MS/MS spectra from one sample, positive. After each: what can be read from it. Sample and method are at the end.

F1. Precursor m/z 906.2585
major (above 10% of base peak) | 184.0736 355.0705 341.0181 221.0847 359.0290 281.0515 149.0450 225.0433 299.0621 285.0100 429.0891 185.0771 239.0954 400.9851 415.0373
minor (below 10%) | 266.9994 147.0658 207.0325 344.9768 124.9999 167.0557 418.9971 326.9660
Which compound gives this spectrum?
Fragments with one fitting formula: 149.0450 C5H9O5+, 147.0658 C6H11O4+. Observed at 24.0 min.

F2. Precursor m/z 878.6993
major (above 10% of base peak) | 183.9930 [C7H5O4P+•] 818.5431 819.5107
minor (below 10%) | 695.5634
Which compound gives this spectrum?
Best ion formula, uncertain: C52H97NO7P+. A better scan would help confirm this. Observed at 24.1 min.

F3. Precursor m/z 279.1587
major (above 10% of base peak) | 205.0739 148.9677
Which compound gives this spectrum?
Ion formula C16H23O4+; adduct and structure open. A better scan would help confirm this. Some main peaks are unassigned, so the spectrum may be mixed. Observed at 23.7 min.

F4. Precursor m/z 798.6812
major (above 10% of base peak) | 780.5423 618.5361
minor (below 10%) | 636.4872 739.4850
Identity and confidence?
Ion formula C47H92NO8+; adduct and structure open. A better scan would help confirm this. Some main peaks are unassigned, so the spectrum may be mixed. Observed at 24.0 min.

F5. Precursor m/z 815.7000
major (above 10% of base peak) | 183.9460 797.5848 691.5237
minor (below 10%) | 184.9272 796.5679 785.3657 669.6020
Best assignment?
Ion formula C47H96N2O6P+; adduct and structure open. A better scan would help confirm this. Some main peaks are unassigned, so the spectrum may be mixed. Observed at 24.0 min.

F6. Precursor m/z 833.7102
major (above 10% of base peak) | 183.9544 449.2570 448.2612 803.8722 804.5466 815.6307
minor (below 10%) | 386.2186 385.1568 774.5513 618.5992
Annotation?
Best ion formula, uncertain: C47H98N2O7P+. A better scan would help confirm this. Observed at 23.8 min.

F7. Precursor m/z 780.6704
major (above 10% of base peak) | 600.5929 [C37H78NO4+] 264.2592 618.6027 602.6224 [C41H80NO+]
minor (below 10%) | 588.6153 250.2469 737.6285 354.4039
Which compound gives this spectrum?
C47H90NO7+; most likely C47H91NO8 as [M+H-H2O]+. No structure assigned. Class: Sphingolipids. A better scan would help confirm this. Observed at 24.0 min.

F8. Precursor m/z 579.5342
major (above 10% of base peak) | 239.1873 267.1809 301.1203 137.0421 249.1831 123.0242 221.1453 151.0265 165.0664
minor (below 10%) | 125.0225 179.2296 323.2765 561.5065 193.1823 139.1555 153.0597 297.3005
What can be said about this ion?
Ion formula C37H71O4+; adduct and structure open. A better scan would help confirm this. Some main peaks are unassigned, so the spectrum may be mixed. Observed at 24.2 min.

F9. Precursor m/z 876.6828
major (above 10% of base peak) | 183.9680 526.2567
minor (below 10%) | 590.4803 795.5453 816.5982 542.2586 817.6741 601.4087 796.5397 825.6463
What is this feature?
Best ion formula, uncertain: C52H95NO7P+. A better scan would help confirm this. Some main peaks are unassigned, so the spectrum may be mixed. Observed at 23.8 min.

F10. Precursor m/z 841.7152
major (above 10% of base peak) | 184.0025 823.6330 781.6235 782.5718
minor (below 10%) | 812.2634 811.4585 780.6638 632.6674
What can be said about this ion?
Ion formula C49H98N2O6P+; adduct and structure open. A better scan would help confirm this. Observed at 24.2 min.

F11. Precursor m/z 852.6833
major (above 10% of base peak) | 184.0286 [C8H9O3P+•] 852.6832 [C50H95NO7P+ precursor] 792.6182
minor (below 10%) | 793.6545 566.4695
What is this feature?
Best ion formula, uncertain: C50H95NO7P+. Class: Glycerophospholipids. A better scan would help confirm this. Observed at 24.0 min.

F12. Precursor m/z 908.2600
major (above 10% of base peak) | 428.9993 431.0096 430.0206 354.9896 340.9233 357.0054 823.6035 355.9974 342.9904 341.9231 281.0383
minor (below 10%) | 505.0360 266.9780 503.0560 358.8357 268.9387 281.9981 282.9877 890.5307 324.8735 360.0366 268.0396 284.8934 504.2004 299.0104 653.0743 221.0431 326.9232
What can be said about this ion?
Likely siloxane background ion. A better scan would help confirm this. Observed at 24.1 min.

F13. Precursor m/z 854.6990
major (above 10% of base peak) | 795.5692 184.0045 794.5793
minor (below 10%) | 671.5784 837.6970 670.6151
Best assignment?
Best ion formula, uncertain: C50H97NO7P+. A better scan would help confirm this. Some main peaks are unassigned, so the spectrum may be mixed. Observed at 24.3 min.

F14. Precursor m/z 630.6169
major (above 10% of base peak) | 264.2689 [C18H34N+] 282.2797 [C18H36NO+] 252.2691 [C17H34N+]
Best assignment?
Tentatively the lipid Cer 42:2;O2 (C42H81NO3, [M+H-H2O]+). Observed at 24.4 min.

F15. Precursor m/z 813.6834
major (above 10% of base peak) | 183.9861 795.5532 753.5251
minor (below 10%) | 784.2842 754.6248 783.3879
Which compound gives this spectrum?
Best ion formula, uncertain: C47H94N2O6P+. A better scan would help confirm this. Observed at 23.8 min.

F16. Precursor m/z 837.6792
major (above 10% of base peak) | 654.6164 [C42H81NNaO2+] 778.6088 [C44H86NNaO6P+] 146.9819 [C2H5NaO4P+]
minor (below 10%) | 837.6840 [C47H95N2NaO6P+ precursor]
Identity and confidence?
Probably SM 42:1;O2, C47H95N2O6P, as [M+Na]+. Observed at 24.4 min.

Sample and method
Organism: Homo sapiens
Mass spectrometer: LTQ Velos ETD
Clinical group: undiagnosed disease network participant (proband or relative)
Material: blood plasma
Method: LC-MS/MS lipidomics, positive mode
Data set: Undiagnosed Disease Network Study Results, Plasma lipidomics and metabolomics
